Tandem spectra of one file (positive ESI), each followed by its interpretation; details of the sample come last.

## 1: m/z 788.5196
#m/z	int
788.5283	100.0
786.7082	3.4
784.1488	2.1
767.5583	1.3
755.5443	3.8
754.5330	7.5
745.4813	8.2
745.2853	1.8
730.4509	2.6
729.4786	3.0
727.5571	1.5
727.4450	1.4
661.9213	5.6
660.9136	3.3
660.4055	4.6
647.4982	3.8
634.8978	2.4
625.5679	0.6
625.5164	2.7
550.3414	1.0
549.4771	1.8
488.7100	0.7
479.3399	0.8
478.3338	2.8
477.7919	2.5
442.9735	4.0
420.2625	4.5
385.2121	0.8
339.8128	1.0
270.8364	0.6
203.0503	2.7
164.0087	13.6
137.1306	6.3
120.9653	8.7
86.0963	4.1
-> Losses from the precursor: H2S to 754.5330, C2H8NO4P to 647.4982. Low-mass fragments fit 86.0963 C5H12N+. Formula: undetermined. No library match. Eluted at 819 s.

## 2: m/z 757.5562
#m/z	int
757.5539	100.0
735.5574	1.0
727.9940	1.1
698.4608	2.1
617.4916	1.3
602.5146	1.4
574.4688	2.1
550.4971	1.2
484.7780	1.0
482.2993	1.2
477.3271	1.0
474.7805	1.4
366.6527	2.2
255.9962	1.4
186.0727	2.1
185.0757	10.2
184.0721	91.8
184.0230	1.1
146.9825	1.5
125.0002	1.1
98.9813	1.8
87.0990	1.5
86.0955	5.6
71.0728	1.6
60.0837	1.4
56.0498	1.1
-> Probably PC 34:3, C42H78NO8P, as [M+H]+. What was isolated is the M+1 isotope of that ion. Eluted at 817 s.

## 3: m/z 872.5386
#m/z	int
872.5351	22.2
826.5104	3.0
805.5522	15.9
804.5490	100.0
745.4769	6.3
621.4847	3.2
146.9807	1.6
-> Tentative composition C47H80NNaO10P+. This ion alone may not settle the call. Eluted at 816 s.

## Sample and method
Species: Homo sapiens
Acquired on: 6545 Q-TOF LC/MS
Method: reversed-phase LC
Dose: 5 uL injection
Title: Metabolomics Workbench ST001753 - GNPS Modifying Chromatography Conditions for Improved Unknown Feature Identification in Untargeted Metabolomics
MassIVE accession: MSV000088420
